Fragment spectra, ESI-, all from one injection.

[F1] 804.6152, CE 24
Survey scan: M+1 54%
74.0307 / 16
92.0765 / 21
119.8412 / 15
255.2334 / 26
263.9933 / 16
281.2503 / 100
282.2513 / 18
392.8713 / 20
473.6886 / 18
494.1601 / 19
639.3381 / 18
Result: Probably PC O-35:1, C43H86NO7P, as [M+HCOO]-. (p = 0.75). Retention time: 9.4 min.

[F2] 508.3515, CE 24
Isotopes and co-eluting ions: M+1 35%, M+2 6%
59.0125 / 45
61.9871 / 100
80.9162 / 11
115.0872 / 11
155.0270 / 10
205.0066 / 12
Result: Unknown. Retention time: 9.6 min.

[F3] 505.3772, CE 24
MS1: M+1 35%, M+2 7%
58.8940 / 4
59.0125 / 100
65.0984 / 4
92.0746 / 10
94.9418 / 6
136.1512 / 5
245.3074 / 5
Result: Ranked ion formulas (unconfirmed): C27H53O8- (42% of fragment height). Retention time: 9.8 min.

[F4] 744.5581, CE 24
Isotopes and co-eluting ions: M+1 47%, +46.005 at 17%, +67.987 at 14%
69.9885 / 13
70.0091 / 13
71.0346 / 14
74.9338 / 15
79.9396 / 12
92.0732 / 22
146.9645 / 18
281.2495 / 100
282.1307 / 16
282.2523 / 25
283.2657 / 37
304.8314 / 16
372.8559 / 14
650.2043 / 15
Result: Ion C41H79NO8P-, likely [M-H]- of C41H80NO8P; structure open. Retention time: 10.1 min.

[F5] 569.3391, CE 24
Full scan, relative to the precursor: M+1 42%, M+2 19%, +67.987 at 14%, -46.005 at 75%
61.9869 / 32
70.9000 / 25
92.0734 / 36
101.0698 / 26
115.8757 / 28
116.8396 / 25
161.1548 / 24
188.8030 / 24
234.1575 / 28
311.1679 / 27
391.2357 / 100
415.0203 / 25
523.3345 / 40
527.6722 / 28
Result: Neutral losses: CH2O2 to 523.3345. Retention time: 10.1 min.

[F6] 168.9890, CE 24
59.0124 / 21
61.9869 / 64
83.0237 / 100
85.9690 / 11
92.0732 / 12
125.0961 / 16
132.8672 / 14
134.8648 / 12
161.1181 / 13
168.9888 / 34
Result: No annotation. The spectrum may be mixed. Retention time: 10.2 min.

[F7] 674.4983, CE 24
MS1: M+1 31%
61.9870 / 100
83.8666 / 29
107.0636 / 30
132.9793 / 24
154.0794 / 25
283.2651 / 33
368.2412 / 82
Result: Ranked ion formulas (unconfirmed): C33H73NO10P- (88% of fragment height). Retention time: 10.4 min.

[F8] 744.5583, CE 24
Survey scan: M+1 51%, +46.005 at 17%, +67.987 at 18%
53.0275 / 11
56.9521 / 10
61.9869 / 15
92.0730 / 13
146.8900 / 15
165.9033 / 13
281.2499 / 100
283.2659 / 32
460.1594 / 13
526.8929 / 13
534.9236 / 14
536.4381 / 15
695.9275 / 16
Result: Ion formula probably C41H79NO8P-. (p = 0.74). Retention time: 10.6 min.

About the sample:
Sample origin: Homo sapiens
Mass spectrometer: Thermo Q Exactive Orbitrap
Study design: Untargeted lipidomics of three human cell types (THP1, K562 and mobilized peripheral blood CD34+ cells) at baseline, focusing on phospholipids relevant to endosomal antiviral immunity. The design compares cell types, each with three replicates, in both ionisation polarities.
Strain: mobilized peripheral blood CD34+ cells
Material: cultured cells
Sample: chromatography: Reversed phase; ACQUITY UPLC HSS T3 (150 x 2.1mm,1.8um); group: mPB-CD34+
Dataset: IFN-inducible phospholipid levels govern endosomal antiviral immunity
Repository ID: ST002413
